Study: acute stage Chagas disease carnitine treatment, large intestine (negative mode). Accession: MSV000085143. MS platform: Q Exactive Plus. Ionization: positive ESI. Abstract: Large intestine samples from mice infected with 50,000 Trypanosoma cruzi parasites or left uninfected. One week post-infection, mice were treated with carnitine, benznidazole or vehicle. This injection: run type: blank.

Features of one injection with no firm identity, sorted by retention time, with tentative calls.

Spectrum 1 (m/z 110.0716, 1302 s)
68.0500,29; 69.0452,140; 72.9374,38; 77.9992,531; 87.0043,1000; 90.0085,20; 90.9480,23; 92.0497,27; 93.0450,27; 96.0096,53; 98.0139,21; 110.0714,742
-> C5H8N3+; most likely C5H7N3 as [M+H]+. No structure assigned. Some main peaks are unassigned, so the spectrum may be mixed.

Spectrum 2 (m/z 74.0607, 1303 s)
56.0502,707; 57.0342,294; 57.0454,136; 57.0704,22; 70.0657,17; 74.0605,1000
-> Losses from the precursor: NH3 to 57.0342, H2O to 56.0502. Fragment formulas: 57.0342 C3H5O+, 56.0502 C3H6N+. Best ion formula, uncertain: C3H8NO+.
Possible structures for C3H7NO [M+H]+ (probability): 2-aminoprop-2-en-1-ol, C=C(N)CO 15%; N-Methylacetamide, CNC(C)=O 11%; Propanamide, CCC(N)=O 9%; 3-aminoprop-2-en-1-ol, NC=CCO 8%; Aminoacetone, CC(=O)CN 7%; none of these 50%

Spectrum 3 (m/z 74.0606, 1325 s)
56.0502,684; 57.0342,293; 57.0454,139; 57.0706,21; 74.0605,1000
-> Losses from the precursor: NH3 to 57.0342, H2O to 56.0502. Main product ions: 57.0342 C3H5O+, 56.0502 C3H6N+. Best ion formula, uncertain: C3H8NO+.
Possible structures for C3H7NO [M+H]+ (probability): 2-aminoprop-2-en-1-ol, C=C(N)CO 9%; N-Methylacetamide, CNC(C)=O 8%; Propanamide, CCC(N)=O 7%; Aminoacetone, CC(=O)CN 6%; 3-aminoprop-2-en-1-ol, NC=CCO 6%; none of these 64%

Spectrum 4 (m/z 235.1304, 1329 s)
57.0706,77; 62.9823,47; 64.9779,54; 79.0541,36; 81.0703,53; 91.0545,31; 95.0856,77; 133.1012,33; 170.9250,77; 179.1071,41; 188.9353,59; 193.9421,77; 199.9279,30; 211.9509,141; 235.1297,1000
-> Best ion formula, uncertain: C12H20NaO3+. This spectrum alone may not be enough to confirm it.

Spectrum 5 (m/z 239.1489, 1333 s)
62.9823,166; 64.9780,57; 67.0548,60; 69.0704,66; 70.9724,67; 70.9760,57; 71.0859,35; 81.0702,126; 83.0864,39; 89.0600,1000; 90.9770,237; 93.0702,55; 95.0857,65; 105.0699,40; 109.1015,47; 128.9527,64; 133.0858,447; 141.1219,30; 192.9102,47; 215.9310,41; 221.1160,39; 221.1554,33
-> Fragment formulas: 133.0858 C6H13O3+, 89.0600 C4H9O2+, 81.0702 C6H9+, 69.0704 C5H9+. Best ion formula, uncertain: C10H23O6+.
Possible structures for C10H22O6 [M+H]+ (probability): pentaethylene glycol, OCCOCCOCCOCCOCCO 32%; none of these 68%

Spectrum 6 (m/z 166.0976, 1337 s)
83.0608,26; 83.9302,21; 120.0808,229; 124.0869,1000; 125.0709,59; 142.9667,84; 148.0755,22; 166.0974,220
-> Losses from the precursor: C2H2O to 124.0869. Fragment formulas: 125.0709 C6H9N2O+, 124.0869 C6H10N3+. C8H12N3O+; most likely C8H11N3O as [M+H]+. No structure assigned. Class: Organonitrogen compounds.

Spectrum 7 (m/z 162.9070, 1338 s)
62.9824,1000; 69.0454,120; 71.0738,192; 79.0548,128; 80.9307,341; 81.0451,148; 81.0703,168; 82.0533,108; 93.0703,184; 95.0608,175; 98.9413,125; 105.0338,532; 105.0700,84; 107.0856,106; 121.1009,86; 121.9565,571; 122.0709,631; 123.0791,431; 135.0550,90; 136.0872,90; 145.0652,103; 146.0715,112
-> No confident formula. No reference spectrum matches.

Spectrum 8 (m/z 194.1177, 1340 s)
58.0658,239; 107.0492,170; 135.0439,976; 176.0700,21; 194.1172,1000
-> Losses from the precursor: C3H9N to 135.0439. Fragments: 135.0439 C8H7O2+, 58.0658 C3H8N+. [M]+ of C11H16NO2; best candidate, uncertain: (4-carboxyphenyl)methyl-trimethylazanium, C[N+](C)(C)Cc1ccc(C(=O)O)cc1.
Possible structures for C11H16NO2 [M]+ (probability): (4-carboxyphenyl)methyl-trimethylazanium, C[N+](C)(C)Cc1ccc(C(=O)O)cc1 58%; (3-carboxyphenyl)methyl-trimethylazanium, C[N+](C)(C)Cc1cccc(C(=O)O)c1 6%; none of these 36%
